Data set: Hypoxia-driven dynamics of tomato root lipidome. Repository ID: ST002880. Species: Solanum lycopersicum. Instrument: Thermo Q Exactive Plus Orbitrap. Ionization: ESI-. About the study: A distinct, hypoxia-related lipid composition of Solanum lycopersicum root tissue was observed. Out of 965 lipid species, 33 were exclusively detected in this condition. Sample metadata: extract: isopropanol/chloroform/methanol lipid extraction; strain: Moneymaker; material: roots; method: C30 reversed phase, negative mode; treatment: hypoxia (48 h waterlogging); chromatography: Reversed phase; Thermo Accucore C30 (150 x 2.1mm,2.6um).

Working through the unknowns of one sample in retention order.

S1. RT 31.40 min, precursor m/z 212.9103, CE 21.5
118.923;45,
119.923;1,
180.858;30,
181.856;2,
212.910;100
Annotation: Reads as inorganic or metal-containing ion.

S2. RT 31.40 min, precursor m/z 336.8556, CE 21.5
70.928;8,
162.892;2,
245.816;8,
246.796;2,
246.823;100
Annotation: Reads as inorganic or metal-containing ion. A better scan would help confirm this.

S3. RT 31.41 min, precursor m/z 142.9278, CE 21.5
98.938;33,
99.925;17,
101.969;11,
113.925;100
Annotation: Reads as inorganic or metal-containing ion.

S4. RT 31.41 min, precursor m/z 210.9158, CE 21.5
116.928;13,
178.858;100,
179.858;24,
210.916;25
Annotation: Reads as inorganic or metal-containing ion. The spectrum may be mixed.

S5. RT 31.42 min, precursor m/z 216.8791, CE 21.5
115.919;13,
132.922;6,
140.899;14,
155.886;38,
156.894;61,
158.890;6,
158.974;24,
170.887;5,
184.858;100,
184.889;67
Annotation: Reads as inorganic or metal-containing ion. The spectrum may be mixed.

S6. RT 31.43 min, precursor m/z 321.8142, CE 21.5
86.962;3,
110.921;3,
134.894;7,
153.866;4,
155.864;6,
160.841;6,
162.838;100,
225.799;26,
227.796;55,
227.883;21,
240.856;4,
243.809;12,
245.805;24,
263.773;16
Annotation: Reads as inorganic or metal-containing ion.

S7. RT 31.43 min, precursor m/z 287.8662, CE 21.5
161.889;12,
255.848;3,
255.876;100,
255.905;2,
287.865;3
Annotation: Reads as inorganic or metal-containing ion. A better scan would help confirm this.

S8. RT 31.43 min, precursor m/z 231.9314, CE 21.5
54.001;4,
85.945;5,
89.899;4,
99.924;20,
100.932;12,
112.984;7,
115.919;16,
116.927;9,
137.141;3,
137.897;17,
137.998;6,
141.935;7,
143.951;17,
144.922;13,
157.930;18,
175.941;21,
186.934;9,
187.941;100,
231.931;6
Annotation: Reads as inorganic or metal-containing ion.

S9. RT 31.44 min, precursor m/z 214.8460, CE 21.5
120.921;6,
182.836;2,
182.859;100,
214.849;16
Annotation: Reads as inorganic or metal-containing ion. A better scan would help confirm this. The spectrum may be mixed.

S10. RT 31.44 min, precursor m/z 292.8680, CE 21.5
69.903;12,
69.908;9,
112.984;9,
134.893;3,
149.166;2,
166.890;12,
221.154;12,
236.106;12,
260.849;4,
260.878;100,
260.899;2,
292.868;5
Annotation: Reads as inorganic or metal-containing ion.

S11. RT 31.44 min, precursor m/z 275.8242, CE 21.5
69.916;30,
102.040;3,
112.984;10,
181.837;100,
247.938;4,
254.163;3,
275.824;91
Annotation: Reads as inorganic or metal-containing ion. A better scan would help confirm this.

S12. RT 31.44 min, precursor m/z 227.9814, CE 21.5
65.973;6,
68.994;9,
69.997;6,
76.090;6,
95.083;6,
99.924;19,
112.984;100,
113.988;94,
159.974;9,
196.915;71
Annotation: Reads as inorganic or metal-containing ion.

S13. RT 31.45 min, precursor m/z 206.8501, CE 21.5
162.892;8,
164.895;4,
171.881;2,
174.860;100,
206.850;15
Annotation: Reads as inorganic or metal-containing ion.

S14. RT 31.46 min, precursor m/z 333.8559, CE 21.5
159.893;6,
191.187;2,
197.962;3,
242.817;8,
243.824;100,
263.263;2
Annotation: Reads as inorganic or metal-containing ion. A better scan would help confirm this.

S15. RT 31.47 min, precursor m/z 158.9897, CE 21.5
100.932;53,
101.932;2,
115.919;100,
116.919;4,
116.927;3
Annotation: Reads as inorganic or metal-containing ion. The spectrum may be mixed.

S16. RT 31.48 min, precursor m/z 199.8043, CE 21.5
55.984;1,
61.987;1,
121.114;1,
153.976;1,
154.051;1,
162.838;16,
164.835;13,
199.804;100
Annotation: Reads as inorganic or metal-containing ion. A better scan would help confirm this.

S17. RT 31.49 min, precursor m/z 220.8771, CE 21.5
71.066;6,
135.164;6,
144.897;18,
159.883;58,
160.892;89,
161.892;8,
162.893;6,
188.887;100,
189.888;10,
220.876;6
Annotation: Reads as inorganic or metal-containing ion.

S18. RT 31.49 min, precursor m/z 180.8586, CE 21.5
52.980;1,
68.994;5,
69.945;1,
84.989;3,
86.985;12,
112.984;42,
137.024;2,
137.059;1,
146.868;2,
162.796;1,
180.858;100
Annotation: Reads as inorganic or metal-containing ion. The spectrum may be mixed.

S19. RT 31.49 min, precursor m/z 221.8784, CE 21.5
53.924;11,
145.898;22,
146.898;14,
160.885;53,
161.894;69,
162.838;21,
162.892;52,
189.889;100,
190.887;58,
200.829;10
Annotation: Reads as inorganic or metal-containing ion.
